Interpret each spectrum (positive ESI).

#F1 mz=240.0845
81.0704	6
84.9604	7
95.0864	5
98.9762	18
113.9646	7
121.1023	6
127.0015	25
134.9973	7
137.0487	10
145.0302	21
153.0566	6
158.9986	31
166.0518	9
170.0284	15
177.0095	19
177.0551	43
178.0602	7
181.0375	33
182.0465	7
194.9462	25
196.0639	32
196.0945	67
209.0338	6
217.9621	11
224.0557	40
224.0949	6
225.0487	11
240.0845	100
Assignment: The ion is C9H15NNaO5+. This ion alone may not settle the call. Much of the strong signal is not assigned to this ion. Retention time: 1.9 min.

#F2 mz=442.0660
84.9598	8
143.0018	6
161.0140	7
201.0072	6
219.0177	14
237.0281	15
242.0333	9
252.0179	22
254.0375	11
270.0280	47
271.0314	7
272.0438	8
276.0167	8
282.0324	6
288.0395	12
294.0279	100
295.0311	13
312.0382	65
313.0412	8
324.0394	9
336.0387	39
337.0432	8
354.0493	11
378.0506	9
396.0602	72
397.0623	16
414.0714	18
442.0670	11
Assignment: Precursor loses CO to 414.0714, CH2O2 to 396.0602. Retention time: 1.9 min.

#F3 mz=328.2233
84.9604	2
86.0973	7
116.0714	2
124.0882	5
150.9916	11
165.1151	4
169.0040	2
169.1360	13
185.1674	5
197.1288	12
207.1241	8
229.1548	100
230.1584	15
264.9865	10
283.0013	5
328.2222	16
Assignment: Tentatively Ile-Pro-Val, CCC(C)C(N)C(=O)N1CCCC1C(=O)NC(C(=O)O)C(C)C or a related isomer (C16H29N3O4, [M+H]+). This scan alone may not settle the call. Estimated probability 0.51. Retention time: 1.9 min.
Ranked candidates for C16H29N3O4 [M+H]+: CCC(C)C(NC(=O)C1CCCN1C(=O)C(N)C(C)C)C(=O)O 0.26 | Diprotin B, CC(C)CC(NC(=O)C1CCCN1C(=O)C(N)C(C)C)C(=O)O 0.23 | Ile-Pro-Val, CCC(C)C(N)C(=O)N1CCCC1C(=O)NC(C(=O)O)C(C)C 0.04 | other 0.47
Fragment ions: 86.0973 C5H12N+ | 197.1288 C10H17N2O2+ | 229.1548 C11H21N2O3+ (C5H9NO lost) | 328.2222 C16H30N3O4+ (precursor)

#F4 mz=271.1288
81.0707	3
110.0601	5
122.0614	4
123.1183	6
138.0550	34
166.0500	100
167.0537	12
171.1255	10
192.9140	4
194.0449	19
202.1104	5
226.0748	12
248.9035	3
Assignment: Ion formula probably C12H19N2O5+. Estimated probability 0.52. Retention time: 1.9 min.
Ranked candidates for C12H15NO5 [M+NH4]+: CCOC1Oc2cc(OC)ccc2N(OC)C1=O (in silico) 0.11 | other 0.89
Fragment ions: 110.0601 C6H8NO+ | 138.0550 C7H8NO2+ | 166.0500 C8H8NO3+ | 194.0449 C9H8NO4+ (C3H11NO lost)

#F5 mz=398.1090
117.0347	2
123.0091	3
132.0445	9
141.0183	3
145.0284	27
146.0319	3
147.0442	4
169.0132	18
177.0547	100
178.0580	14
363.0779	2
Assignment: Likely formula C17H16O10 ([M+NH4]+, ion C17H20NO10+). Estimated probability 0.88. Retention time: 1.9 min.
Ranked candidates for C17H16O10 [M+NH4]+: COc1cc(C=CC(=O)OC2C(O)C=C(C(=O)O)OC2C(=O)O)ccc1O (in silico) 0.16 | other 0.84
Fragment ions: 145.0284 C9H5O2+ | 169.0132 C7H5O5+ | 177.0547 C10H9O3+

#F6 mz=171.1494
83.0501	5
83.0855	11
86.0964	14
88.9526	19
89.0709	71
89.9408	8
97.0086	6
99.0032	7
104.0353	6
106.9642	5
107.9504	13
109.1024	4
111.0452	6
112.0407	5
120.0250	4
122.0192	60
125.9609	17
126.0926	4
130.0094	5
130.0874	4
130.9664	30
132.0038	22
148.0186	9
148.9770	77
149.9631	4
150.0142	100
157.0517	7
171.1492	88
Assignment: Ion formula probably C9H19N2O+. Possibly formed in the source. Much of the strong signal is not assigned to this ion. Retention time: 1.9 min.

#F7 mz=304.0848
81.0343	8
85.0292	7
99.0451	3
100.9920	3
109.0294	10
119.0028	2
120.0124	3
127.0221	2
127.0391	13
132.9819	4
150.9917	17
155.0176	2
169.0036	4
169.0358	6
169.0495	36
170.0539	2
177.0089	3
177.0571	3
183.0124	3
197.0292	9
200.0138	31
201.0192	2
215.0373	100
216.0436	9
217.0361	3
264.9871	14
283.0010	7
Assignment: Low-mass fragments fit 127.0391 C6H7O3+, 85.0292 C4H5O2+, 81.0343 C5H5O+. Retention time: 1.9 min.

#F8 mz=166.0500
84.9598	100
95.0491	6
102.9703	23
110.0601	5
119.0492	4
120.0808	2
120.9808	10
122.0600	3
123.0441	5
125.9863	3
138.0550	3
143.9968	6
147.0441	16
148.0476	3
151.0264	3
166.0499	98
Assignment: The ion is C8H8NO3+. Possibly formed in the source. Much of the strong signal is not assigned to this ion. Retention time: 1.9 min.

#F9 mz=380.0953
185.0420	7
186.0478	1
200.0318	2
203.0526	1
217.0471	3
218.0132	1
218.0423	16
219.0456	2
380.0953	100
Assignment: Tentatively HMBOA + O-Hex, COc1ccc2c(c1)OC(OC1OC(CO)C(O)C(O)C1O)C(=O)N2 or a related isomer (C15H19NO9, [M+Na]+). Estimated probability 0.70. Retention time: 1.9 min.
Ranked candidates for C15H19NO9 [M+Na]+: HMBOA + O-Hex, COc1ccc2c(c1)OC(OC1OC(CO)C(O)C(O)C1O)C(=O)N2 0.70 | cyclo-dopa 5-O-glucoside, O=C(O)C1Cc2cc(OC3OC(CO)C(O)C(O)C3O)c(O)cc2N1 0.08 | O=C1Nc2ccc(CO)cc2OC1OC1OC(CO)C(O)C(O)C1O 0.03 | other 0.19
Fragment ions: 185.0420 C6H10NaO5+ | 200.0318 C9H7NNaO3+ | 203.0526 C6H12NaO6+ | 217.0471 C10H10NaO4+ | 218.0423 C9H9NNaO4+ | 380.0953 C15H19NNaO9+ (precursor)

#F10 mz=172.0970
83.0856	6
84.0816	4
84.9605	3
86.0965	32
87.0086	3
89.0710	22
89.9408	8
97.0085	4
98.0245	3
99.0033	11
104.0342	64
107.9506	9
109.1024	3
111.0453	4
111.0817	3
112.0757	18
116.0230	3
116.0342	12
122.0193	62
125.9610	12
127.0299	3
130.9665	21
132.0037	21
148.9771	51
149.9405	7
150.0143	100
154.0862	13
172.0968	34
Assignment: Ion formula probably C8H14NO3+. Much of the strong signal is not assigned to this ion. Retention time: 1.9 min.

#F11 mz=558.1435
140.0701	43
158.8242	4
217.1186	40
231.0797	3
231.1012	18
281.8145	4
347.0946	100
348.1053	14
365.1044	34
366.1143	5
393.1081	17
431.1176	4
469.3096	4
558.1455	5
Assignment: Likely formula C21H29NO15 ([M+Na]+, ion C21H29NNaO15+). This scan alone may not settle the call. Estimated probability 0.90. Retention time: 1.8 min.
Ranked candidates for C21H29NO15 [M+Na]+: COc1ccc2c(c1)OC(OC1OC(COC3OC(CO)C(O)C(O)C3O)C(O)C(O)C1O)C(=O)N2O (in silico) 0.06 | COc1ccc2c(c1)OC(OC1OC(CO)C(OC3OC(CO)C(O)C(O)C3O)C(O)C1O)C(=O)N2O (in silico) 0.04 | other 0.90
Fragment ions: 140.0701 C7H10NO2+ | 231.1012 C14H15O3+ | 347.0946 C12H20NaO10+ | 348.1053 C15H19NNaO7+ | 365.1044 C12H22NaO11+ | 366.1143 C15H21NNaO8+ | 558.1455 C21H29NNaO15+ (precursor)

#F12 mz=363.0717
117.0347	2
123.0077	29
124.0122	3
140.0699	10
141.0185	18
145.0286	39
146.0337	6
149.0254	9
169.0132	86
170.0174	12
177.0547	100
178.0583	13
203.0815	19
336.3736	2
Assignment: Likely formula C17H14O9 ([M+H]+, ion C17H15O9+). Estimated probability 0.81. Retention time: 1.8 min.
Fragment ions: 141.0185 C6H5O4+ | 145.0286 C9H5O2+ | 169.0132 C7H5O5+ | 177.0547 C10H9O3+

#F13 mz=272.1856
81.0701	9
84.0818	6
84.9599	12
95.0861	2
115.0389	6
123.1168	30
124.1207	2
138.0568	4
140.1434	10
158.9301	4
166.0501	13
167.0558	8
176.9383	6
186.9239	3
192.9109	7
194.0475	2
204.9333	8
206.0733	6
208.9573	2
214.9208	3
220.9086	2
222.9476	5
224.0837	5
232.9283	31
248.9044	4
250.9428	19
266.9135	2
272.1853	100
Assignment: Ion formula probably C14H26NO4+. Retention time: 1.9 min.

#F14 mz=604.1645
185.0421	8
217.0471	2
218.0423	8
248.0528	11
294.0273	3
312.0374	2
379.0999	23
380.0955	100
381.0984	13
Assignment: Likely formula C26H31NO14 ([M+Na]+, ion C26H31NNaO14+). Estimated probability 0.74. Retention time: 1.9 min.
Fragment ions: 185.0421 C6H10NaO5+ | 218.0423 C9H9NNaO4+ | 248.0528 C10H11NNaO5+ | 379.0999 C16H20NaO9+ | 380.0955 C15H19NNaO9+

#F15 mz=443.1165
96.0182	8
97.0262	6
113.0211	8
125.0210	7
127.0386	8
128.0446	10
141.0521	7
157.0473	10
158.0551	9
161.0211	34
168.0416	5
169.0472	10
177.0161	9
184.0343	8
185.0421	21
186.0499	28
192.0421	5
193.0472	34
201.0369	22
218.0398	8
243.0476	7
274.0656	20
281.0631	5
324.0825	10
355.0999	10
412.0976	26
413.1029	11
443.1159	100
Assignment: Likely formula C17H24O12 ([M+Na]+, ion C17H24NaO12+). Estimated probability 0.81. Retention time: 1.9 min.
Fragment ions: 97.0262 C3H6NaO2+ | 113.0211 C3H6NaO3+ | 125.0210 C4H6NaO3+ | 127.0386 C6H7O3+ | 141.0521 C5H10NaO3+ | 157.0473 C5H10NaO4+ | 161.0211 C7H6NaO3+ | 168.0416 C8H8O4+• | 169.0472 C6H10NaO4+ | 177.0161 C7H6NaO4+ | 185.0421 C6H10NaO5+ | 192.0421 C10H8O4+• | 193.0472 C8H10NaO4+ | 201.0369 C6H10NaO6+ | 243.0476 C8H12NaO7+ | 281.0631 C11H14NaO7+ | 355.0999 C14H20NaO9+ (C3H4O3 lost) | 412.0976 C16H21NaO11+• | 443.1159 C17H24NaO12+ (precursor)

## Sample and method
Organism: Zea mays with Bacillus subtilis
MS platform: Q-Exactive
Preparation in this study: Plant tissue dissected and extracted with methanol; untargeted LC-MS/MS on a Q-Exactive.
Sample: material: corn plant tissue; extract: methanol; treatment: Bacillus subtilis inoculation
Title: Corn-Bacillus Interaction V
